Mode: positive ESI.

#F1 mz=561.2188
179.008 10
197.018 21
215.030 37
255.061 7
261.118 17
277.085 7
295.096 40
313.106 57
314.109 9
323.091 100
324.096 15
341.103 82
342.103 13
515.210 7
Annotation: Tentative formulas, best first: C26H33N4O10+ (100% of fragment height). Eluted at 4.6 min.

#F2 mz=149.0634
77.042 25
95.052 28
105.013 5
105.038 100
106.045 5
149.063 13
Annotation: Tentative formulas, best first: C6H13O2S+ (70% of fragment height). Eluted at 5.1 min.

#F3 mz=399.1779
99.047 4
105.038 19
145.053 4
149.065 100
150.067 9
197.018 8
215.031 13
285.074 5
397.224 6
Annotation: Tentative composition C23H27O6+. This scan alone may not settle the call. Some main peaks are unassigned, so the spectrum may be mixed. Eluted at 4.5 min.

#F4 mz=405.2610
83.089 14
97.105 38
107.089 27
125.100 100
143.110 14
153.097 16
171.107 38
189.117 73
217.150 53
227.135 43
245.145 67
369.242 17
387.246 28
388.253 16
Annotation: Tentative composition C24H37O5+. This scan alone may not settle the call. Some main peaks are unassigned, so the spectrum may be mixed. Eluted at 4.7 min.

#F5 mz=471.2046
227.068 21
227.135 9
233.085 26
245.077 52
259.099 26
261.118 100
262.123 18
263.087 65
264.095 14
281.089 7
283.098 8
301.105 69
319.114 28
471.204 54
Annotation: Tentative composition C24H32NaO8+. This scan alone may not settle the call. Eluted at 4.9 min.
Peaks: m/z 227.068 C12H12NaO3+ | m/z 245.077 C12H14NaO4+ | m/z 259.099 C15H15O4+ | m/z 263.087 C12H16NaO5+ | m/z 283.098 C17H15O4+ | m/z 319.114 C15H20NaO6+ | m/z 471.204 precursor

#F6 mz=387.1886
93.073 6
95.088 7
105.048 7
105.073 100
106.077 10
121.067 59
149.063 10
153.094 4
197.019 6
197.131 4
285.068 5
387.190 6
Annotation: Tentative composition C19H28N2NaO5+. Another ion of the same compound would help confirm this. Some main peaks are unassigned, so the spectrum may be mixed. Eluted at 5.3 min.

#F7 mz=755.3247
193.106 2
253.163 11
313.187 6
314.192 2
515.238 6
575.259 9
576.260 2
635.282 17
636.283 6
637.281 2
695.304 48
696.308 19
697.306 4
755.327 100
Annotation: Losses from the precursor: C2H4O2 to 695.304, C6H12O6 to 575.259. Eluted at 5.5 min.

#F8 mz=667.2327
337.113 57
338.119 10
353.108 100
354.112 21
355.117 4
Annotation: Tentative formulas, best first: C25H39N4O17+ (87% of fragment height). Eluted at 5.2 min.

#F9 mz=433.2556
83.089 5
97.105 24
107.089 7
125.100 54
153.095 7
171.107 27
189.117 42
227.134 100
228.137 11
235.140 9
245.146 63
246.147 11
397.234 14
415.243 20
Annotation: Losses from the precursor: H2O to 415.243, 2 H2O to 397.234. Eluted at 4.8 min.

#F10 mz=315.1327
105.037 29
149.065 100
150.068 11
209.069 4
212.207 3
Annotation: Tentative composition C17H19N2O4+. This scan alone may not settle the call. Some main peaks are unassigned, so the spectrum may be mixed. Eluted at 4.6 min.

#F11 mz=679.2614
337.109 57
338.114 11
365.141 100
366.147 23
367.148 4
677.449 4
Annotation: Tentative formulas, best first: C33H43O15+ (87% of fragment height). Eluted at 5.8 min.

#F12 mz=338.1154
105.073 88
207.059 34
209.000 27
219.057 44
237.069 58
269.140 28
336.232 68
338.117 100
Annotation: Tentative composition C16H15F2N5Na+. This scan alone may not settle the call. Eluted at 5.4 min.

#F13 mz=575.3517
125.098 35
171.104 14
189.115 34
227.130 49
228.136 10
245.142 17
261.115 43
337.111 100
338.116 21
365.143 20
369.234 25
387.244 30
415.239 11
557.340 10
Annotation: Tentative formulas, best first: C35H47N2O5+ (91% of fragment height); C32H51N2O5S+ (94% of fragment height). Losses from the precursor: H2O to 557.340. By mass alone: 125.098 C8H13O+. Eluted at 5.7 min.

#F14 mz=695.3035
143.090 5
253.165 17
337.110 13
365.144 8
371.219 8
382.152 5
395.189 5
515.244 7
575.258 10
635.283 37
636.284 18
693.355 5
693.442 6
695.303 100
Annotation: Tentative formulas, best first: C36H48NaO12+ (88% of fragment height). Losses from the precursor: C2H4O2 to 635.283, C6H12O6 to 515.244. Eluted at 5.5 min.

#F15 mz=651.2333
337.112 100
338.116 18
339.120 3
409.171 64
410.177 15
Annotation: Tentative formulas, best first: C31H39O15+ (94% of fragment height). Eluted at 5.4 min.

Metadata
Species: Homo sapiens
MS platform: maXis
Preparation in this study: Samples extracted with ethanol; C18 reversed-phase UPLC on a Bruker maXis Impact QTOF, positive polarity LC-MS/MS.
Clinical group: healthy late preterm infant
Method: C18 RP-UPLC maXis Impact positive mode
Material: skin swab
